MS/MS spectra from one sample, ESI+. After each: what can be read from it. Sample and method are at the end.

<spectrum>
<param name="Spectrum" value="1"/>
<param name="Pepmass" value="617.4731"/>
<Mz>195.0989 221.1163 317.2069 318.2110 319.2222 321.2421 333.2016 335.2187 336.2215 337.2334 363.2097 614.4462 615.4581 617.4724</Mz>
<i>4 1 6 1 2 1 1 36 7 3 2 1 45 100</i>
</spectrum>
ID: C36H66NaO6+; most likely C36H66O6 as [M+Na]+. No structure assigned. RT 8.3 min.

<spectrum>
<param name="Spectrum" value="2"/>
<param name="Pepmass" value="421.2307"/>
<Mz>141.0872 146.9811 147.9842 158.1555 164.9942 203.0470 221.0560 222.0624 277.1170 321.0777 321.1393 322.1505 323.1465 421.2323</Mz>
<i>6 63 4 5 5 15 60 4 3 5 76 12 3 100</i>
<annotation>"C6H14NaO2+" "C2H5NaO4P+" "" "" "" "" "" "" "C10H23NaO5P+" "" "" "" "" "C18H39NaO7P+ (precursor)"</annotation>
</spectrum>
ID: C18H39NaO7P+; most likely C18H39O7P as [M+Na]+. No structure assigned. Confidence 0.96. RT 8.5 min.
Possible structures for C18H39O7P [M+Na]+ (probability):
  Tri(butoxyethyl)phosphate, CCCCOCCOP(=O)(OCCOCCCC)OCCOCCCC (0.17)
  not listed (0.83)

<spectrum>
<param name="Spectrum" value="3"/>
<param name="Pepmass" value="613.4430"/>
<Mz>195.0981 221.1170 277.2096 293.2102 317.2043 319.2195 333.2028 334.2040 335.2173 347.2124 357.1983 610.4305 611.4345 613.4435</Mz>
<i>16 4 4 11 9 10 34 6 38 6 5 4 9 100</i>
<annotation>"C9H16NaO3+" "C13H17O3+" "" "" "" "" "C18H30NaO4+" "" "C18H32NaO4+" "" "" "" "" "C36H62NaO6+ (precursor)"</annotation>
</spectrum>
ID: Ion formula probably C36H62NaO6+. This ion alone may not settle the call. Confidence 0.59. RT 8.5 min.

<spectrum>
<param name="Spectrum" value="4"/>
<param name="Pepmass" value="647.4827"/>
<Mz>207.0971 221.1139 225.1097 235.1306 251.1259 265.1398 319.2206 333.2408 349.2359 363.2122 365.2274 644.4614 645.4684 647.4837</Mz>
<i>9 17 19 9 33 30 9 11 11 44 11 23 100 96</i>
<annotation>"" "C11H18NaO3+" "C10H18NaO4+" "C12H20NaO3+" "" "C13H22NaO4+" "" "" "" "C19H32NaO5+" "C19H34NaO5+" "" "" "C37H68NaO7+ (precursor)"</annotation>
</spectrum>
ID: Ion formula C37H68NaO7+; adduct and structure open. A better scan would help confirm this. Confidence 0.90. RT 8.5 min.

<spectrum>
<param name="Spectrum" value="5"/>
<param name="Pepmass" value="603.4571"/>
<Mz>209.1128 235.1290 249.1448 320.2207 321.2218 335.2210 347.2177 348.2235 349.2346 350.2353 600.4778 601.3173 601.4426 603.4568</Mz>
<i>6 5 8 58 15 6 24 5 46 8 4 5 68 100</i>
<annotation>"" "C12H20NaO3+" "C13H22NaO3+" "" "" "" "C19H32NaO4+" "" "" "" "" "" "" "C35H64NaO6+ (precursor)"</annotation>
</spectrum>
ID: Ion formula probably C35H64NaO6+. Confidence 0.56. RT 8.6 min.
Possible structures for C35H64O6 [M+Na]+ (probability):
  CCCCCCCCCCCCCCC(O)C1CC(O)C(CCCCCCCCCC(O)CC2=CC(C)OC2=O)O1 (0.10)
  CCCCCCCCCCCCC1OC(C(O)CCCCCCCCCCC(O)CC2=CC(C)OC2=O)CCC1O (0.05)
  CCCCCCCCCCCCCCCC(=O)OC(C=CC(O)C(=O)CCCCCCCC(=O)OC)CCCCC (in silico) (0.04)
  not listed (0.81)

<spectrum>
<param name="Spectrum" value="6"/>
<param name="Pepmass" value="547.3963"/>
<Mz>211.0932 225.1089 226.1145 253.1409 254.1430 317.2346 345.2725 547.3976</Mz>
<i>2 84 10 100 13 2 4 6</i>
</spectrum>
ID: Ion formula C33H55O6+; adduct and structure open. A better scan would help confirm this. Some main peaks are unassigned, so the spectrum may be mixed. RT 8.7 min.

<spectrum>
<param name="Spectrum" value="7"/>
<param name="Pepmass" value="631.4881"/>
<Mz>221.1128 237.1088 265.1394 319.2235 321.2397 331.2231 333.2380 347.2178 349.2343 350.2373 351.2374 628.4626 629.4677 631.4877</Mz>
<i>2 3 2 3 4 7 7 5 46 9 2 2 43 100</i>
<annotation>"C11H18NaO3+" "C11H18NaO4+" "C13H22NaO4+" "C18H32NaO3+" "" "C19H32NaO3+" "C19H34NaO3+" "C19H32NaO4+" "" "" "" "" "" "C37H68NaO6+ (precursor)"</annotation>
</spectrum>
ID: Ion formula probably C37H68NaO6+. A better scan would help confirm this. Confidence 0.70. RT 8.8 min.

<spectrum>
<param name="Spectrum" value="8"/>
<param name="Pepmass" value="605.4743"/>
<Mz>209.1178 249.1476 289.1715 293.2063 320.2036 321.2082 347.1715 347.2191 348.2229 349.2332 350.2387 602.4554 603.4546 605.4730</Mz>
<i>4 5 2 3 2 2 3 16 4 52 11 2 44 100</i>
<annotation>"C12H17O3+" "" "" "C16H30NaO3+" "" "C19H29O4+" "" "C19H32NaO4+" "" "C19H34NaO4+" "" "" "" "C35H66NaO6+ (precursor)"</annotation>
</spectrum>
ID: Ion formula probably C35H66NaO6+. Confidence 0.77. RT 8.8 min.

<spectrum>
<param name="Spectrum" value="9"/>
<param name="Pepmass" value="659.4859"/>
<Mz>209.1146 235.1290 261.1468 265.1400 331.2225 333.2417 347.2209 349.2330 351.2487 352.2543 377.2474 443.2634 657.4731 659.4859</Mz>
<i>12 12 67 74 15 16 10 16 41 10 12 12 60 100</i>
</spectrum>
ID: Ion formula probably C40H67O7+. This ion alone may not settle the call. RT 8.8 min.

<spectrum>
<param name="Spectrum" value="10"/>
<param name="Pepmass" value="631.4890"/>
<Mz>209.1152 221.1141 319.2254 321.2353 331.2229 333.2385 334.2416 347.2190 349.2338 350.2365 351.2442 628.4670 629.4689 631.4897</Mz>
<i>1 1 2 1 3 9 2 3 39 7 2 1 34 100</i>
<annotation>"" "" "" "" "C19H32NaO3+" "C19H34NaO3+" "" "" "C19H34NaO4+" "" "" "" "" "C37H68NaO6+ (precursor)"</annotation>
</spectrum>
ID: C37H68NaO6+; most likely C37H68O6 as [M+Na]+. No structure assigned. A better scan would help confirm this. Confidence 0.87. RT 8.8 min.

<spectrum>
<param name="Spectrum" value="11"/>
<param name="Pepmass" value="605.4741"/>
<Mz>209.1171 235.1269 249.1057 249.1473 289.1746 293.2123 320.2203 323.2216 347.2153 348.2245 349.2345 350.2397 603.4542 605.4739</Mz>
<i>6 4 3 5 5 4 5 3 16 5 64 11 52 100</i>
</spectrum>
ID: Ion formula probably C35H66NaO6+. RT 8.8 min.

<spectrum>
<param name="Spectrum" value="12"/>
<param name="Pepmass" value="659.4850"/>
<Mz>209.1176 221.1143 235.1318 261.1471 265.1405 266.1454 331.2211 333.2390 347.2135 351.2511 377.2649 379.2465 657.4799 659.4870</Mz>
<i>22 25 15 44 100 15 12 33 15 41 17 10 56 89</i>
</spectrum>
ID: Ion formula probably C40H67O7+. This ion alone may not settle the call. Some main peaks are unassigned, so the spectrum may be mixed. RT 8.8 min.

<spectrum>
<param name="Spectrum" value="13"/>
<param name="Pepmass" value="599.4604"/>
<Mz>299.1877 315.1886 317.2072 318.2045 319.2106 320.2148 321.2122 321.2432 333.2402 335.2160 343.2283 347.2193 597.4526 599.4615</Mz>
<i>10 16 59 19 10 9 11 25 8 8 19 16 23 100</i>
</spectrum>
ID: Ion formula probably C36H64NaO5+. A better scan would help confirm this. RT 8.8 min.

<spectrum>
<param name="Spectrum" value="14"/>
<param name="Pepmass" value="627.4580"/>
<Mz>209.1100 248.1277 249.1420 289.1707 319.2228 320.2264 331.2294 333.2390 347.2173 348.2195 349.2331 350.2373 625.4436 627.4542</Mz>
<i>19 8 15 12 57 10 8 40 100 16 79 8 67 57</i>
<annotation>"" "" "" "" "C18H32NaO3+" "" "C21H31O3+" "C19H34NaO3+" "C19H32NaO4+" "" "C19H34NaO4+" "" "" "C37H64NaO6+ (precursor)"</annotation>
</spectrum>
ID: Ion formula probably C37H64NaO6+. This ion alone may not settle the call. Confidence 0.66. RT 8.9 min.

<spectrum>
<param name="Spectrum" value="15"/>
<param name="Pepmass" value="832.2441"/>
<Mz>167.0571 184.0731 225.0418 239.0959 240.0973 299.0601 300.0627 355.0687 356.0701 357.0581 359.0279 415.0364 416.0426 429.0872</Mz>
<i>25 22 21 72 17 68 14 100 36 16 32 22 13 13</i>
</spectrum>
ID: Reads as siloxane background ion. Confidence 0.95. RT 9.0 min.

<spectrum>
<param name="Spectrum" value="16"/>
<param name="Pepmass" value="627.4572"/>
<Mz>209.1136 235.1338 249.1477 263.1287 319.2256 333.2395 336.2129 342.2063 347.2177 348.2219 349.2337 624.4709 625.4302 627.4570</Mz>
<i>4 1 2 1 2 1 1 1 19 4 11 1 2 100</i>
<annotation>"C10H18NaO3+" "" "" "C15H19O4+" "" "" "" "" "C19H32NaO4+" "" "C19H34NaO4+" "" "" "C37H64NaO6+ (precursor)"</annotation>
</spectrum>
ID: Ion formula probably C37H64NaO6+. This ion alone may not settle the call. Confidence 0.75. RT 9.0 min.

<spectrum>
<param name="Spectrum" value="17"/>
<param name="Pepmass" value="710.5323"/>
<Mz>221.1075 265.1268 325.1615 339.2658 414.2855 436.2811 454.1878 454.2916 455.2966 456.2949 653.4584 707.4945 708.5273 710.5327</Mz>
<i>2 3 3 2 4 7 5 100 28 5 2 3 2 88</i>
<annotation>"" "" "" "" "" "C26H39NNaO3+" "" "C26H41NNaO4+" "" "" "" "" "" "C42H73NNaO6+ (precursor)"</annotation>
</spectrum>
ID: C42H73NNaO6+; most likely C42H73NO6 as [M+Na]+. No structure assigned. A better scan would help confirm this. Confidence 0.89. RT 9.0 min.
Possible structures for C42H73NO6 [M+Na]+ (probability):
  CCCCCCCCCCCCCCCC(=O)OC1CCC2(C)C(CCC3C2CC(O)C2(C)C(C(C)CCC(=O)NCC(=O)O)CCC32)C1 (0.29)
  CCCCCCCCCCCCCCCC(=O)OC1CCC2(C)C(C1)CC(O)C1C2CCC2(C)C(C(C)CCC(=O)NCC(=O)O)CCC12 (in silico) (0.08)
  CCCCCCCCCCCCCCCC(=O)OC1CC2CC(O)CCC2(C)C2CCC3(C)C(C(C)CCC(=O)NCC(=O)O)CCC3C12 (in silico) (0.03)
  not listed (0.60)

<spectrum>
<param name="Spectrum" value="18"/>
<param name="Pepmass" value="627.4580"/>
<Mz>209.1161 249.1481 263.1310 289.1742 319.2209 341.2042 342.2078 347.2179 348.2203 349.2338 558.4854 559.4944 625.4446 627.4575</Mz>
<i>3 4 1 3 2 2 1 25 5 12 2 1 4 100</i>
<annotation>"" "" "" "" "" "" "" "C19H32NaO4+" "" "C19H34NaO4+" "" "" "" "C37H64NaO6+ (precursor)"</annotation>
</spectrum>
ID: Ion formula probably C37H64NaO6+. This ion alone may not settle the call. Confidence 0.77. RT 9.0 min.

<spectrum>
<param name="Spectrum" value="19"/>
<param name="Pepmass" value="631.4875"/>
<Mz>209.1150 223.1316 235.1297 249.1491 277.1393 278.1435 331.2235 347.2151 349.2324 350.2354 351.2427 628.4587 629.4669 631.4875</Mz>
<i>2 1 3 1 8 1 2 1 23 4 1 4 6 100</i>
<annotation>"C10H18NaO3+" "" "C12H20NaO3+" "" "C14H22NaO4+" "" "C19H32NaO3+" "" "C19H34NaO4+" "" "" "" "" "C37H68NaO6+ (precursor)"</annotation>
</spectrum>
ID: C37H68NaO6+; most likely C37H68O6 as [M+Na]+. No structure assigned. Confidence 0.71. RT 9.1 min.

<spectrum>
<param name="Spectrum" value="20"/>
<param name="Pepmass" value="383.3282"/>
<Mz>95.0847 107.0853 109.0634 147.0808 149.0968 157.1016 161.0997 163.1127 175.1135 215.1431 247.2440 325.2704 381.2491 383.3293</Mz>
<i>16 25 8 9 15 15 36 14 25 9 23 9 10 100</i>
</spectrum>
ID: Ion formula probably C27H43O+. RT 9.1 min.

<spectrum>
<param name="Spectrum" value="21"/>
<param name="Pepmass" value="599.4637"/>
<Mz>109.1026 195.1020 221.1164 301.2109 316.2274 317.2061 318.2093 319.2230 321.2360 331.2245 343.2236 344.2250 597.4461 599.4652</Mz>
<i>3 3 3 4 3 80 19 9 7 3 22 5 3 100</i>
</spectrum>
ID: Ion formula probably C38H63O5+. A better scan would help confirm this. RT 9.2 min.

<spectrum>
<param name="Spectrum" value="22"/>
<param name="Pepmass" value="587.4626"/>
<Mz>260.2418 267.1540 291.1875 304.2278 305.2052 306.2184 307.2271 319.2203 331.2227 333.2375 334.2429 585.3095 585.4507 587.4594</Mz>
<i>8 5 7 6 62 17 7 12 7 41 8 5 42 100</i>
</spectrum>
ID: Ion formula probably C35H64NaO5+. A better scan would help confirm this. RT 9.2 min.

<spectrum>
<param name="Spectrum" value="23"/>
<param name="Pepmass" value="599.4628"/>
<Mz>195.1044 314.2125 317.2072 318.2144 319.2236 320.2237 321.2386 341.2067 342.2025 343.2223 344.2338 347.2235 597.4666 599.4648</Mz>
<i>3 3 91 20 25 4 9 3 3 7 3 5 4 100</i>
<annotation>"" "" "C18H30NaO3+" "" "C18H32NaO3+" "" "C18H34NaO3+" "" "" "C20H32NaO3+" "" "C21H31O4+" "" "C36H64NaO5+ (precursor)"</annotation>
</spectrum>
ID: Ion formula probably C36H64NaO5+. Confidence 0.74. RT 9.2 min.

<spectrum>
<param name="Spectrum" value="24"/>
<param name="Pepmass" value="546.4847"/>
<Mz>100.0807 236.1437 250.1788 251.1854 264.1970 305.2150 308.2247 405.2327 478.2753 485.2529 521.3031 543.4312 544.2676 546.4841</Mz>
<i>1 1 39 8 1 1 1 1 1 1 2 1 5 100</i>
<annotation>"" "" "C15H24NO2+" "" "" "" "" "" "" "" "" "" "" "C35H64NO3+ (precursor)"</annotation>
</spectrum>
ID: Probably Cer 35:4;O2, C35H63NO3, as [M+H]+. A better scan would help confirm this. Confidence 0.71. RT 9.2 min.

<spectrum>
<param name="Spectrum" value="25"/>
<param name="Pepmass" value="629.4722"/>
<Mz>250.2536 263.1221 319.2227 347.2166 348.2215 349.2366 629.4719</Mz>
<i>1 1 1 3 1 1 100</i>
<annotation>"" "" "C18H32NaO3+" "C19H32NaO4+" "" "" "C37H66NaO6+ (precursor)"</annotation>
</spectrum>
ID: Ion formula probably C37H66NaO6+. RT 9.3 min.

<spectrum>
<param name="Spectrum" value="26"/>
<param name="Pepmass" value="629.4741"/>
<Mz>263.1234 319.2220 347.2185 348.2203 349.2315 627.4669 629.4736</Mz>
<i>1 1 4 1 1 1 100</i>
<annotation>"C13H20NaO4+" "C18H32NaO3+" "" "" "" "" ""</annotation>
</spectrum>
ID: Ion formula probably C37H66NaO6+. RT 9.3 min.

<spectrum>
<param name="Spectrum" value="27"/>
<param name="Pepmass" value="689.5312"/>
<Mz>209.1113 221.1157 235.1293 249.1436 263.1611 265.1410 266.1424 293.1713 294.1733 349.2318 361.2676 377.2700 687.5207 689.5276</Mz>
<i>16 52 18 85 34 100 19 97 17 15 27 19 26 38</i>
<annotation>"" "" "C12H20NaO3+" "" "C14H24NaO3+" "" "" "C15H26NaO4+" "" "C19H34NaO4+" "" "C23H37O4+" "" ""</annotation>
</spectrum>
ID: Ion formula probably C40H74NaO7+. RT 9.3 min.

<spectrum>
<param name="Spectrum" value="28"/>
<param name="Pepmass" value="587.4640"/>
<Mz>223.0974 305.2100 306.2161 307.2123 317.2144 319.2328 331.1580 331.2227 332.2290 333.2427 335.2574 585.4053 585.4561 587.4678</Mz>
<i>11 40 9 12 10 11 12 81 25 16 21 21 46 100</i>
<annotation>"C12H15O4+" "" "" "" "" "" "" "C19H32NaO3+" "" "" "" "" "" "C35H64NaO5+ (precursor)"</annotation>
</spectrum>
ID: C35H64NaO5+; most likely C35H64O5 as [M+Na]+. No structure assigned. A better scan would help confirm this. Confidence 0.81. RT 9.3 min.

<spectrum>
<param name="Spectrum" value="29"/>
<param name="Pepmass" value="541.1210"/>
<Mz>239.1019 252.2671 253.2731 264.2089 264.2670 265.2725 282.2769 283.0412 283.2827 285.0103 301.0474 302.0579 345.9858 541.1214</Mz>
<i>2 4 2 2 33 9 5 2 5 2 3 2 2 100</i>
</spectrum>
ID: Reads as siloxane background ion. A better scan would help confirm this. Confidence 0.86. RT 9.3 min.

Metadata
Source given for the study: animalia
MS platform: maXis
Preparation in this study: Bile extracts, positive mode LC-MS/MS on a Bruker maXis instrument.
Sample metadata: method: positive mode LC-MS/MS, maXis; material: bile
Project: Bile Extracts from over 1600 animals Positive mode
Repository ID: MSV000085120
